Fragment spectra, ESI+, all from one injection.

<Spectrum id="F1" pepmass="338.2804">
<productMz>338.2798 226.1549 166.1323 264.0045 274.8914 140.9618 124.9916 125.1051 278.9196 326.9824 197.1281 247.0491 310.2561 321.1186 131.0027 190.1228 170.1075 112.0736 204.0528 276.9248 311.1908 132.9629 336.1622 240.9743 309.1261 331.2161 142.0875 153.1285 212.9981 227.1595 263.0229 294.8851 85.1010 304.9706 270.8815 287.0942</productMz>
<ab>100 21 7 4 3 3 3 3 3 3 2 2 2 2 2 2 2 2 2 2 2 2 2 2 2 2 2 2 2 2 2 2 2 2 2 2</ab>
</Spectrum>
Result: No formula scored well. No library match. Eluted at 5.3 min.

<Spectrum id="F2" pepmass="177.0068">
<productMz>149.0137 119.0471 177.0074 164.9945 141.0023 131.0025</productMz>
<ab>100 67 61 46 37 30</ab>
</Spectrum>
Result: Likely metal adduct ion. This scan alone may not settle the call. Estimated probability 0.85. Eluted at 5.5 min.

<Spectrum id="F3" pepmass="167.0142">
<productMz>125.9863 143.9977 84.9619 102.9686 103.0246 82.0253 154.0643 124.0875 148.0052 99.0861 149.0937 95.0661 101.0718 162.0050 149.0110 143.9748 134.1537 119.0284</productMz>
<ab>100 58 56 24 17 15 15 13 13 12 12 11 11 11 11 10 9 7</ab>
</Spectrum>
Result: Probably not a sample metabolite as such: manganese adduct ion, MnC6H10NO+. Estimated probability 0.63. Eluted at 5.9 min.

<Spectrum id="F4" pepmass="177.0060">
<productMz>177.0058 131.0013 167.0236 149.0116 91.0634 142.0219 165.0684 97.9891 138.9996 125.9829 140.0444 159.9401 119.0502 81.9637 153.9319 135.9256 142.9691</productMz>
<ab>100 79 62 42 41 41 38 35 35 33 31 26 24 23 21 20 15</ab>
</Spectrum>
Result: Losses from the precursor: CO to 149.0116, CH2O2 to 131.0013. No formula scored well. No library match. Eluted at 7.1 min.

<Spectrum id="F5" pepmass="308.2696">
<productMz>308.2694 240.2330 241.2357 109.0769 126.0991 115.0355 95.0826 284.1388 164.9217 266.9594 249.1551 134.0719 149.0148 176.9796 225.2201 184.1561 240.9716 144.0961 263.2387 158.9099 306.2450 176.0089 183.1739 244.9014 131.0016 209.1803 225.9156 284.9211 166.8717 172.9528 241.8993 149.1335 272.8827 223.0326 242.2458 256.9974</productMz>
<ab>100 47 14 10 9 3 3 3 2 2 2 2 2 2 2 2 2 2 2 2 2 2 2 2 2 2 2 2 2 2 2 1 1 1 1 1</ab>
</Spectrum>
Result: Ion formula probably C18H34N3O+. Estimated probability 0.59. Eluted at 7.8 min.
Fragment ions: m/z 308.2694 C18H34N3O+ (precursor) | m/z 240.2330 C15H30NO+ | m/z 225.2201 C15H29O+ | m/z 134.0719 C7H8N3+ | m/z 109.0769 C6H9N2+
Possible structures for C18H33N3O [M+H]+ (probability): 0.45 N-(3-imidazol-1-ylpropyl)dodecanamide, CCCCCCCCCCCC(=O)NCCCn1ccnc1 | 0.55 not listed

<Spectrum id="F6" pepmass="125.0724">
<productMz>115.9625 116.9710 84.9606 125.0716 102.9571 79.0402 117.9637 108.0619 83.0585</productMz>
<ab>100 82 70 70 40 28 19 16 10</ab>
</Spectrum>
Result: Ion formula probably C6H9N2O+. This scan alone may not settle the call. Eluted at 8.7 min.

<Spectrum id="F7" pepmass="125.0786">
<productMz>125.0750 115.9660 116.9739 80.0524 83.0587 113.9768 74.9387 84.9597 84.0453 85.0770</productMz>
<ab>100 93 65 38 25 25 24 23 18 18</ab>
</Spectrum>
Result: No formula scored well. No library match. Eluted at 9.0 min.

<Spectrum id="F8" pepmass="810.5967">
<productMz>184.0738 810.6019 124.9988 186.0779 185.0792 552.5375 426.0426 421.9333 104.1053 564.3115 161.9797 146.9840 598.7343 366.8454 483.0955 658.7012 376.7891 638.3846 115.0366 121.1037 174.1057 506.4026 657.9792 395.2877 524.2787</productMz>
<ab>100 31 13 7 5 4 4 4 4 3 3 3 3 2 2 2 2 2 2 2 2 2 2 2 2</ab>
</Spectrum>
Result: C46H85NO8P+; most likely C46H84NO8P as [M+H]+. No structure assigned. Likely class: Glycerophospholipids. This scan alone may not settle the call. Estimated probability 0.90. Eluted at 9.0 min.
Fragment ions: m/z 810.6019 C46H85NO8P+ (precursor) | m/z 552.5375 C35H70NO3+ | m/z 124.9988 C2H6O4P+

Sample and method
MS platform: maXis
Run type: blank
Study: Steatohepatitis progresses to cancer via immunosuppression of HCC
